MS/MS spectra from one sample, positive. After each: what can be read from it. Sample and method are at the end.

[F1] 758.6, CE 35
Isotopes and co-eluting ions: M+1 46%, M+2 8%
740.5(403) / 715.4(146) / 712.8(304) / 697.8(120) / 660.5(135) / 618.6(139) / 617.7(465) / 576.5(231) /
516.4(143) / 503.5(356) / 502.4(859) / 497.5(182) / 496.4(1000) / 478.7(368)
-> Ion formula probably C42H81NO8P+. The call may need more than this one scan. Eluted at 2506 s.

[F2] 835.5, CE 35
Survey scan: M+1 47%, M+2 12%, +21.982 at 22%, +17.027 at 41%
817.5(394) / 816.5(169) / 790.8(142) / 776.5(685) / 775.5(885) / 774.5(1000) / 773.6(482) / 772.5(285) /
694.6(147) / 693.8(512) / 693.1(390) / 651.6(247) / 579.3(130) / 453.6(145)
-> Ion formula probably C48H76NaO10+. The call may need more than this one scan. Eluted at 2506 s.

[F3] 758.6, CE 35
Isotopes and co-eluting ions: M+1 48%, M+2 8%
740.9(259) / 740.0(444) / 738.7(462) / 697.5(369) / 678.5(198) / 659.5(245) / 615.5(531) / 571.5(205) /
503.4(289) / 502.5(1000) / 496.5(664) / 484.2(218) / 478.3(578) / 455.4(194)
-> Ion formula probably C42H81NO8P+. The call may need more than this one scan. Eluted at 2503 s.

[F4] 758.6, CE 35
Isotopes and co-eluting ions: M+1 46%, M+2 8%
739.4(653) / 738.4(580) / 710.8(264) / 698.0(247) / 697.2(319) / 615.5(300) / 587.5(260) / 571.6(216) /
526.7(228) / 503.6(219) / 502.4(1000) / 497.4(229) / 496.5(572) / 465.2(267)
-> Ion formula probably C42H81NO8P+. The call may need more than this one scan. Eluted at 2505 s.

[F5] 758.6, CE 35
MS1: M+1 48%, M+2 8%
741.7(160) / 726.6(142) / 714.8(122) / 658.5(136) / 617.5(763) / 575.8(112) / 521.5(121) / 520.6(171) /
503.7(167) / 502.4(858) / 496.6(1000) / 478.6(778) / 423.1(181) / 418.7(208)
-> Ion formula probably C42H81NO8P+. The call may need more than this one scan. Eluted at 2503 s.

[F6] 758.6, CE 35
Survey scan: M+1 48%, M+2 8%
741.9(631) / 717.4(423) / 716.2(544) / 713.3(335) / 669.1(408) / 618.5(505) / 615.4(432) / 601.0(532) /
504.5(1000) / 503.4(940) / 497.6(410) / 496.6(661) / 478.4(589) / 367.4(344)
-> Ion formula probably C42H81NO8P+. The call may need more than this one scan. Eluted at 2504 s.

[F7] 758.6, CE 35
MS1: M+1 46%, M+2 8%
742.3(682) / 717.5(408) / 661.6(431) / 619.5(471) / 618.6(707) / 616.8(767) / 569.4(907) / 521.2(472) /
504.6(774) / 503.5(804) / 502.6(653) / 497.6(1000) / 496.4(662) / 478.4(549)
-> Ion formula probably C42H81NO8P+. The call may need more than this one scan. Eluted at 2506 s.

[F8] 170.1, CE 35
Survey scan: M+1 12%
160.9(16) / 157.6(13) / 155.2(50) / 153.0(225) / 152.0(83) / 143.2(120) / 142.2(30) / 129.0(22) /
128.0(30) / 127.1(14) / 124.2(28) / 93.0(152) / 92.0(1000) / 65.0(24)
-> Ion formula probably C12H12N+. The call may need more than this one scan. Eluted at 2506 s.

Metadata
Listed for the study as a whole: Medicago truncatula, blank sample
Acquired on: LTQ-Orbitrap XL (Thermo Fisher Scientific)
Run details: cultivar: Jemalong A17; tissue: shoot; treatment: 34S-labeled
Study: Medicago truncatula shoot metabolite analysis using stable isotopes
